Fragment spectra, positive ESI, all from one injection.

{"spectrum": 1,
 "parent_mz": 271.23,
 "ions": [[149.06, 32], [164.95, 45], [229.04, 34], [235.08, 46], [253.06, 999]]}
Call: Tentative composition C16H31O3+. The call may need more than this one scan. RT = 5363 s CE 35.

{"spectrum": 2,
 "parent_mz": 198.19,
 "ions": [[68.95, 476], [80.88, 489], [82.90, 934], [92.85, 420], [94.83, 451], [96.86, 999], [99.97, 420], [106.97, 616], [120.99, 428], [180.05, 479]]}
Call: Tentative composition C12H24NO+. The call may need more than this one scan. RT = 5294 s CE 35.

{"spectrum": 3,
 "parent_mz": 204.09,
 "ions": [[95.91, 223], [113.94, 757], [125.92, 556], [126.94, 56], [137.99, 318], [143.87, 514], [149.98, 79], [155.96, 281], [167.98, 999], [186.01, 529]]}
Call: Tentative composition C8H14NO5+. The call may need more than this one scan. RT = 5247 s CE 35.

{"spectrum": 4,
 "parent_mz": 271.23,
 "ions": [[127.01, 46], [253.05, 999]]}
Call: Tentative composition C16H31O3+. The call may need more than this one scan. RT = 5370 s CE 35.

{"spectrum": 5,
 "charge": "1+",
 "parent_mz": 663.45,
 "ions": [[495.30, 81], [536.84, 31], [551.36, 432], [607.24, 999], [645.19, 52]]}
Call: Tentative composition C42H64O4P+. The call may need more than this one scan. RT = 5314 s CE 35.

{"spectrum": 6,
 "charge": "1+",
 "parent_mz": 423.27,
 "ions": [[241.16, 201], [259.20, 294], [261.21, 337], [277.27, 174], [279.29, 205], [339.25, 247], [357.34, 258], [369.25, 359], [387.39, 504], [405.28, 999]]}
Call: Tentative composition C24H39O6+. The call may need more than this one scan. RT = 5246 s CE 35.

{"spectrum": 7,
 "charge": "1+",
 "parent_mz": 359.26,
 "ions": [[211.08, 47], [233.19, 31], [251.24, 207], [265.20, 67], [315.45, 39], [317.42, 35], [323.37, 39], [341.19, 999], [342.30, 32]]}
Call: Tentative composition C23H35O3+. The call may need more than this one scan. RT = 5272 s CE 35.

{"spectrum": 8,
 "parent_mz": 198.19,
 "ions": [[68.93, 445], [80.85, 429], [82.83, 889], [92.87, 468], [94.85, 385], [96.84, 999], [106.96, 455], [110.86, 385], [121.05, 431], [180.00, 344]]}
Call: Tentative composition C12H24NO+. The call may need more than this one scan. RT = 5325 s CE 35.

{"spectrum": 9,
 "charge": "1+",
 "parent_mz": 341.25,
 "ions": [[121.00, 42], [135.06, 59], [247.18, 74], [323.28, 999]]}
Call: Tentative composition C23H33O2+. The call may need more than this one scan. RT = 5237 s CE 35.

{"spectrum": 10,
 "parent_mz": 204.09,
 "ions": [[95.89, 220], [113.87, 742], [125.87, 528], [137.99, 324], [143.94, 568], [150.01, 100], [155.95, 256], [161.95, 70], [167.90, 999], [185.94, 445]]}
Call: Tentative composition C8H14NO5+. The call may need more than this one scan. RT = 5260 s CE 35.

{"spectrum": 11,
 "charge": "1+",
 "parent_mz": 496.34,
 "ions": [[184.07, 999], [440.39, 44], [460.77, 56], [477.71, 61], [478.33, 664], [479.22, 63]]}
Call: Tentative composition C24H51NO7P+. The call may need more than this one scan. Confidence 0.63. RT = 5284 s CE 35.

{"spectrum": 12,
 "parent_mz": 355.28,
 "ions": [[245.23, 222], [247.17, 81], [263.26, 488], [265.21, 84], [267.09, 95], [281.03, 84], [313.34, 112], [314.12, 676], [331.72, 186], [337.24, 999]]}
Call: Tentative composition C21H39O4+. The call may need more than this one scan. RT = 5235 s CE 35.

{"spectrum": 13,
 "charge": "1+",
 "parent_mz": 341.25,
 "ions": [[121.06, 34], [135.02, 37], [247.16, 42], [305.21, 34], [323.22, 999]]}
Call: Tentative composition C23H33O2+. The call may need more than this one scan. RT = 5345 s CE 35.

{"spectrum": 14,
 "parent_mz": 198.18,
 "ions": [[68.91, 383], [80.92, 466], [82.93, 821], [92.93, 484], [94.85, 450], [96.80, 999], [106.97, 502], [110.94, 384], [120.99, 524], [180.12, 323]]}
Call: Tentative composition C12H24NO+. The call may need more than this one scan. RT = 5328 s CE 35.

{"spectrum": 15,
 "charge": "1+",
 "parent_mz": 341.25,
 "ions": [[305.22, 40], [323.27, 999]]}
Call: Tentative composition C23H33O2+. The call may need more than this one scan. RT = 5380 s CE 35.

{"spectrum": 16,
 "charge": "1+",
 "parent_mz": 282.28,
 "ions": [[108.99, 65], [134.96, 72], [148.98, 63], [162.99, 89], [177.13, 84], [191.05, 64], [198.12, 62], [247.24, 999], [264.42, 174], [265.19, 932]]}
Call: Tentative composition C18H36NO+. The call may need more than this one scan. RT = 5377 s CE 35.

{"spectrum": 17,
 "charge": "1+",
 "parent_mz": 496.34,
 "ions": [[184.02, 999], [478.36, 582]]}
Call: Tentative composition C24H51NO7P+. The call may need more than this one scan. RT = 5253 s CE 35.

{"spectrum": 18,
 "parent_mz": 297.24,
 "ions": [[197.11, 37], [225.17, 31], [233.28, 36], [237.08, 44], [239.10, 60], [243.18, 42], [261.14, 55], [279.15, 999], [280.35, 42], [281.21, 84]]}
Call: Tentative composition C18H33O3+. The call may need more than this one scan. RT = 5305 s CE 35.

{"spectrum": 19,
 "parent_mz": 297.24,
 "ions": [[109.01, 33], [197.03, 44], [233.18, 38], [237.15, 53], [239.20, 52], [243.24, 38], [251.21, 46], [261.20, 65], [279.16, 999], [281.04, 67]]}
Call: Tentative composition C18H33O3+. The call may need more than this one scan. RT = 5353 s CE 35.

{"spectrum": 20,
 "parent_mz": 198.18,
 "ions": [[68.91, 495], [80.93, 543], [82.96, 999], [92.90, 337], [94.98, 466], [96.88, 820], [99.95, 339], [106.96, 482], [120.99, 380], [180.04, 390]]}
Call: Tentative composition C12H24NO+. The call may need more than this one scan. RT = 5297 s CE 35.

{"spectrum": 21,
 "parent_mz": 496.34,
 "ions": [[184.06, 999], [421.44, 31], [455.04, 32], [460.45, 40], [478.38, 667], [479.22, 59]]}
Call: Tentative composition C24H51NO7P+. The call may need more than this one scan. Confidence 0.81. RT = 5247 s CE 35.

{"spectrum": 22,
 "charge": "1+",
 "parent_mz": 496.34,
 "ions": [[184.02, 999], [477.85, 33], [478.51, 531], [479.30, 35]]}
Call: Tentative composition C24H51NO7P+. The call may need more than this one scan. RT = 5280 s CE 35.

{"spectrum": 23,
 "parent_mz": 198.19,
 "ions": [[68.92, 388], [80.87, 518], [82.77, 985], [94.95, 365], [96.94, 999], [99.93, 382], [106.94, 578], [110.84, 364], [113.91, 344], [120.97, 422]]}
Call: Tentative composition C12H24NO+. The call may need more than this one scan. RT = 5247 s CE 35.

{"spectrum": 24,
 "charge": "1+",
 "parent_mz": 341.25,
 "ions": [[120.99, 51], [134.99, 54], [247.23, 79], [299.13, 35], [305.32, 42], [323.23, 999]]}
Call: Tentative composition C23H33O2+. The call may need more than this one scan. RT = 5296 s CE 35.

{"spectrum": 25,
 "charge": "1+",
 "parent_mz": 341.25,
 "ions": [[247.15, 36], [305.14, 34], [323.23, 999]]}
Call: Tentative composition C23H33O2+. The call may need more than this one scan. RT = 5349 s CE 35.

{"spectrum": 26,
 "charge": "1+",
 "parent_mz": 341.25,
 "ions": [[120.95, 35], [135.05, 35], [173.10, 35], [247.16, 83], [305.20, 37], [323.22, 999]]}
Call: Tentative composition C23H33O2+. The call may need more than this one scan. RT = 5234 s CE 35.

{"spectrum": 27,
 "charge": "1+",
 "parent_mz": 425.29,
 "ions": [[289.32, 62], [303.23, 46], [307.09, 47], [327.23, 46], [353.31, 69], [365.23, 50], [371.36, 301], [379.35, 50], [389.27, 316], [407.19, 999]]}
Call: Tentative composition C24H41O6+. The call may need more than this one scan. RT = 5378 s CE 35.

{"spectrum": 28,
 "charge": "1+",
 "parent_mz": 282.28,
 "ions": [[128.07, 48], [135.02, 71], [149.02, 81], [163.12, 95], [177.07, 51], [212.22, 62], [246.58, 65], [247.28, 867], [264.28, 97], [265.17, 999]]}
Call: Tentative composition C18H36NO+. The call may need more than this one scan. RT = 5380 s CE 35.

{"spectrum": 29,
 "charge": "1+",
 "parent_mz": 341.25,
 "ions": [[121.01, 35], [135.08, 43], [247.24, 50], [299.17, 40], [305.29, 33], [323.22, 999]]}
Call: Tentative composition C23H33O2+. The call may need more than this one scan. RT = 5320 s CE 35.

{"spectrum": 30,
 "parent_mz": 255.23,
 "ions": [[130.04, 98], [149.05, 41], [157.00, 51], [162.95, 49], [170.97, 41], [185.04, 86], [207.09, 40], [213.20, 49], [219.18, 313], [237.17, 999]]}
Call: Tentative composition C16H31O2+. The call may need more than this one scan. RT = 5227 s CE 35.

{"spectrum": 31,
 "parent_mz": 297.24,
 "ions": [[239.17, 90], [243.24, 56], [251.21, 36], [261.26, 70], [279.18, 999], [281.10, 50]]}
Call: Tentative composition C18H33O3+. The call may need more than this one scan. RT = 5320 s CE 35.

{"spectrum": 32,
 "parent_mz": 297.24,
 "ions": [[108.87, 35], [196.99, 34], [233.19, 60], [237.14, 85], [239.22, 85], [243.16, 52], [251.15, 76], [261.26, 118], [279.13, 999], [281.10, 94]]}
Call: Tentative composition C18H33O3+. The call may need more than this one scan. RT = 5356 s CE 35.

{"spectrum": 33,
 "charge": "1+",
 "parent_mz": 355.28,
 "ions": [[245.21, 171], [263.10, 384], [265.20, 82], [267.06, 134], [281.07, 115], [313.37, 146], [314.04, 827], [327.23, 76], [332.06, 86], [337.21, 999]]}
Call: Tentative composition C21H39O4+. The call may need more than this one scan. RT = 5232 s CE 35.

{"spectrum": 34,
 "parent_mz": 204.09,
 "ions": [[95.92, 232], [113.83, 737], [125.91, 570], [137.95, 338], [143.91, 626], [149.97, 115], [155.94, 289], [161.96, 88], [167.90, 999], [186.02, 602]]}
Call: Tentative composition C8H14NO5+. The call may need more than this one scan. RT = 5299 s CE 35.

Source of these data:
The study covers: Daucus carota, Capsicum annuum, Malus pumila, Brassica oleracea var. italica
Instrument: LTQ-FT (Thermo Fisher Scientific)
Run details: tissue: fruit; isolate: KDRI2022_SE62_KP009; organism: Capsicum annuum
Study: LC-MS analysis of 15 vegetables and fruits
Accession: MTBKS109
